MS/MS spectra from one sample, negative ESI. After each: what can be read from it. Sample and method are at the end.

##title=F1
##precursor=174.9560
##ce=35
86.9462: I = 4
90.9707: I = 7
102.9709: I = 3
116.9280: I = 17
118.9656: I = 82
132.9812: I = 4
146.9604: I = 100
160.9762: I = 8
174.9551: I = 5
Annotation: Likely calcium adduct ion: CaC3H3O6-. (p = 0.89). Retention time: 8.4 min.

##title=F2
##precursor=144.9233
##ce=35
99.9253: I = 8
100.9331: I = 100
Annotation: Reads as inorganic or metal-containing ion. (p = 0.80). Retention time: 8.4 min.

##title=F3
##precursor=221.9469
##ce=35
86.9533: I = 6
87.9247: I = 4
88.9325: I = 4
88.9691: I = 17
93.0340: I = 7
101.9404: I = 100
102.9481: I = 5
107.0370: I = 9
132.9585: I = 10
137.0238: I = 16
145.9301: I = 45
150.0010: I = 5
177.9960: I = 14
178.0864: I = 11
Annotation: Likely iron adduct ion: FeC4H6O7-. (p = 0.80). Retention time: 8.4 min.

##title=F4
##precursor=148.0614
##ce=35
51.9433: I = 16
70.0293: I = 52 C3H4NO- loss of C2H6O3
87.0887: I = 16
88.0394: I = 15 C3H6NO2- loss of C2H4O2
120.0658: I = 100 C4H10NO3- loss of CO
145.9022: I = 16
Annotation: Best ion formula, uncertain: C5H10NO4-. (p = 0.65). Retention time: 8.5 min.

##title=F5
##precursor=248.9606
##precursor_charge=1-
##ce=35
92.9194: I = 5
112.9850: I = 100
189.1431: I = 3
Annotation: Reads as inorganic or metal-containing ion. (p = 0.65). Retention time: 8.5 min.

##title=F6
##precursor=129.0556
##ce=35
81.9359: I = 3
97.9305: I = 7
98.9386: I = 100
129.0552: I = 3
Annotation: Best ion formula, uncertain: C6H9O3-. A better scan would help confirm this. Much of the strong signal is not assigned to this ion. Retention time: 8.5 min.

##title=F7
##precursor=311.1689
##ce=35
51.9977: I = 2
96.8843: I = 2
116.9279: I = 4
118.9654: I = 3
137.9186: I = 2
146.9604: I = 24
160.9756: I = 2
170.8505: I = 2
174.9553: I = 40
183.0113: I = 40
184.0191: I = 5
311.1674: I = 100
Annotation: Best ion formula, uncertain: C17H27O3S-. The call may need more than this one scan. Retention time: 8.5 min.

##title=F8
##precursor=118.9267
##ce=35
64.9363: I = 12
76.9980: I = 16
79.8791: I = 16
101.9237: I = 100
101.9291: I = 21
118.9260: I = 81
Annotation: Reads as inorganic or metal-containing ion. (p = 0.80). Retention time: 8.5 min.

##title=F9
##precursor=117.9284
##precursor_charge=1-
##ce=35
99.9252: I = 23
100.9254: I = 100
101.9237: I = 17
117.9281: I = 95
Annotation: Reads as inorganic or metal-containing ion. A better scan would help confirm this. (p = 0.78). Retention time: 8.5 min.

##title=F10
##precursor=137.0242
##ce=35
93.0341: I = 100 C6H5O- loss of CO2
137.0237: I = 17 C7H5O3- (precursor)
Annotation: Likely formula C7H6O3 ([M-H]-, ion C7H5O3-). Class: Benzene and substituted derivatives. A better scan would help confirm this. (p = 0.91). Retention time: 8.5 min.
Ranked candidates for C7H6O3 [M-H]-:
  30% Salicylic acid, O=C(O)c1ccccc1O
  7% 4-Hydroxybenzoic acid, O=C(O)c1ccc(O)cc1
  4% 3,4-Dihydroxybenzaldehyde, O=Cc1ccc(O)c(O)c1
  59% other

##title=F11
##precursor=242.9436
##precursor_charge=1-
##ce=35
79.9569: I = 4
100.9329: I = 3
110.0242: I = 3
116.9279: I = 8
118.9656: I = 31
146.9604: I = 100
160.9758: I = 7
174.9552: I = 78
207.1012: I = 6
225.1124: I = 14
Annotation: Reads as inorganic or metal-containing ion. A better scan would help confirm this. (p = 0.78). Retention time: 8.5 min.

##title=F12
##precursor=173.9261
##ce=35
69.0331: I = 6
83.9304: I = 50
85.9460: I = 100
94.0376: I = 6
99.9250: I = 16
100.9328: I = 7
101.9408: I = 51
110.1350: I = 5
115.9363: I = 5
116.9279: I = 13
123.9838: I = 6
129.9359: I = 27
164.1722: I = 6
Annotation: Reads as inorganic or metal-containing ion. (p = 0.80). Retention time: 8.5 min.

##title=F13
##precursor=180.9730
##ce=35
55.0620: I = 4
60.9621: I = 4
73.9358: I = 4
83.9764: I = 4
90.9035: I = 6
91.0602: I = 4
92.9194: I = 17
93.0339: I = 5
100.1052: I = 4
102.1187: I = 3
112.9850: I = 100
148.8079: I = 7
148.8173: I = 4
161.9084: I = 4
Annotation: Reads as inorganic or metal-containing ion. (p = 0.65) The spectrum may be mixed. Retention time: 8.5 min.

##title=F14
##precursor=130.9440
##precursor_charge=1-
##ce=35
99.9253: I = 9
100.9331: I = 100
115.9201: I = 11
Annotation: Reads as inorganic or metal-containing ion. (p = 0.80). Retention time: 8.5 min.

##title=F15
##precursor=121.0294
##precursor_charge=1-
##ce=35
54.0171: I = 3
79.9349: I = 3
92.0263: I = 21 C6H4O-•
93.0337: I = 4 C6H5O- loss of CO
121.0288: I = 100 C7H5O2- (precursor)
Annotation: [M-H]- of C7H6O2; a weak lead is 4-hydroxybenzaldehyde, O=Cc1ccc(O)cc1 or something close to it. (p = 0.52). Retention time: 8.5 min.
Ranked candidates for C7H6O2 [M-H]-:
  41% 4-hydroxybenzaldehyde, O=Cc1ccc(O)cc1
  7% 3-Hydroxybenzaldehyde, O=Cc1cccc(O)c1
  4% 2-Hydroxybenzaldehyde, O=Cc1ccccc1O
  48% other

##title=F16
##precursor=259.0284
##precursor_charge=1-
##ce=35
78.9585: I = 5
92.0263: I = 14 C6H4O-•
93.0341: I = 6 C6H5O- loss of C4H6O5S
96.9691: I = 5
102.9482: I = 9
136.0159: I = 8
137.0237: I = 10 C7H5O3- loss of C3H6O3S
146.9380: I = 7
179.0706: I = 100 C10H11O3- (piece *Oc1ccc(C(=O)OCCC)cc1)
259.0273: I = 15 C10H11O6S- (precursor)
Annotation: Likely propyl 4-hydroxybenzoate sulfate, CCCOC(=O)c1ccc(OS(=O)(=O)O)cc1 (C10H12O6S, [M-H]-). (p = 0.76). Retention time: 8.5 min.
Ranked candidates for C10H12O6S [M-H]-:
  76% propyl 4-hydroxybenzoate sulfate, CCCOC(=O)c1ccc(OS(=O)(=O)O)cc1
  24% other

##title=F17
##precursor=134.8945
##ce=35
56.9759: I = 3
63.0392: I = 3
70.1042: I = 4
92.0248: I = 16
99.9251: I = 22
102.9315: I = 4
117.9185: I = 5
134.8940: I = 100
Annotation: Reads as inorganic or metal-containing ion. (p = 0.80). Retention time: 8.5 min.

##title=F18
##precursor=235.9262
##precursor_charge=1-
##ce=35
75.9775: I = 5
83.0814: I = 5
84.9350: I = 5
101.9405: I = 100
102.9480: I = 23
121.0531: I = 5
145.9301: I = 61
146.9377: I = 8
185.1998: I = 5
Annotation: Reads as inorganic or metal-containing ion. (p = 0.80). Retention time: 8.5 min.

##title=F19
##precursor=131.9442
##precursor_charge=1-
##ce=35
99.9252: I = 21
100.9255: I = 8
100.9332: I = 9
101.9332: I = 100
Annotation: Reads as inorganic or metal-containing ion. (p = 0.80). Retention time: 8.5 min.

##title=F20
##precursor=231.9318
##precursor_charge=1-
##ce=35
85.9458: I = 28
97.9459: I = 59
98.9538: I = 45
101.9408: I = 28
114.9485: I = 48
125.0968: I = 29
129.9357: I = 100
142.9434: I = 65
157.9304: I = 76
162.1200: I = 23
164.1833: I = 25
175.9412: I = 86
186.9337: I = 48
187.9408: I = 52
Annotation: Reads as inorganic or metal-containing ion. (p = 0.80). Retention time: 8.5 min.

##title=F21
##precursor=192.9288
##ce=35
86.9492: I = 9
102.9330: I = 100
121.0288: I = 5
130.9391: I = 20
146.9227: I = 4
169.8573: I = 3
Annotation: Reads as inorganic or metal-containing ion. (p = 0.80) The spectrum may be mixed. Retention time: 8.5 min.

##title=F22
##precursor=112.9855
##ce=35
50.9460: I = 10
51.0463: I = 10
64.8819: I = 12
68.9953: I = 100 CF3- loss of CO2
78.9274: I = 11
84.9901: I = 22 CF3O- loss of CO
99.0057: I = 14
112.9849: I = 26 C2F3O2- (precursor)
Annotation: [M-H]- of C2HF3O2; best candidate, uncertain: Trifluoroacetic acid, O=C(O)C(F)(F)F. Class: Carboxylic acids and derivatives. A better scan would help confirm this. (p = 0.54). Retention time: 8.5 min.
Ranked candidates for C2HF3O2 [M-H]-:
  54% Trifluoroacetic acid, O=C(O)C(F)(F)F
  14% 2,2-difluoro-2-hydroxyacetyl fluoride, O=C(F)C(O)(F)F
  3% fluoro 2,2-difluoroacetate, O=C(OF)C(F)F
  29% other

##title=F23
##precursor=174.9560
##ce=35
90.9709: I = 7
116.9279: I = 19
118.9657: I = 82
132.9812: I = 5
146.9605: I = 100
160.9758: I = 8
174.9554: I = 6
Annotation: Likely calcium adduct ion: CaC3H3O6-. (p = 0.89). Retention time: 8.5 min.

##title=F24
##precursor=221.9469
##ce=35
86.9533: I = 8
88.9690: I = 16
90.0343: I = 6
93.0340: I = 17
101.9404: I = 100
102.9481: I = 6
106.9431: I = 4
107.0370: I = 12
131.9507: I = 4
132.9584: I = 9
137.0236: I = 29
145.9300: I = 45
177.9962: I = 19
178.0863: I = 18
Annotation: Likely iron adduct ion: FeC4H6O7-. (p = 0.80). Retention time: 8.5 min.

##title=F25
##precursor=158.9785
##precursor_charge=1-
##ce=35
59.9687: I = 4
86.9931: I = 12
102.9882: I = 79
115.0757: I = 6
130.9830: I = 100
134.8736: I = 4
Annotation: Likely magnesium adduct ion: MgC3H3O6-. (p = 0.86). Retention time: 8.5 min.

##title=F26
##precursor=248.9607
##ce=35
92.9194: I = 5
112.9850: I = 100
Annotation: Reads as inorganic or metal-containing ion. A better scan would help confirm this. (p = 0.78). Retention time: 8.5 min.

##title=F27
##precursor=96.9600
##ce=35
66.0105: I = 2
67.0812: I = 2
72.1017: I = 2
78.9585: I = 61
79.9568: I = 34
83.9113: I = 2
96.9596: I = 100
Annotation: Reads as inorganic or metal-containing ion. (p = 0.65). Retention time: 8.5 min.

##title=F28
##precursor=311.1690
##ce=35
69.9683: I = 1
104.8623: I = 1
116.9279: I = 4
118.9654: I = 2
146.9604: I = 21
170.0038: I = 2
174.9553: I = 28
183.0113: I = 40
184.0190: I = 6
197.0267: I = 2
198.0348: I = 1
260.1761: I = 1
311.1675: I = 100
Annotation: The ion is C17H27O3S-. Retention time: 8.5 min.

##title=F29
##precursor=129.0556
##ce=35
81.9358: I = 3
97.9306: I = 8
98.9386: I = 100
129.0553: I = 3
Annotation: Best ion formula, uncertain: C6H9O3-. A better scan would help confirm this. Much of the strong signal is not assigned to this ion. Retention time: 8.5 min.

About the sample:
Species: Homo sapiens
Mass spectrometer: Thermo Fusion Tribrid Orbitrap
Sample: clinical group: ulcerative colitis; treatment: after FMT-AID; material: colon biopsy; factor: Post-FMT; chromatography: Reversed phase; ACQUITY UPLC CSH C18 (100 x 1 mm, 1.7 um); sample source: Biopsy
Dataset: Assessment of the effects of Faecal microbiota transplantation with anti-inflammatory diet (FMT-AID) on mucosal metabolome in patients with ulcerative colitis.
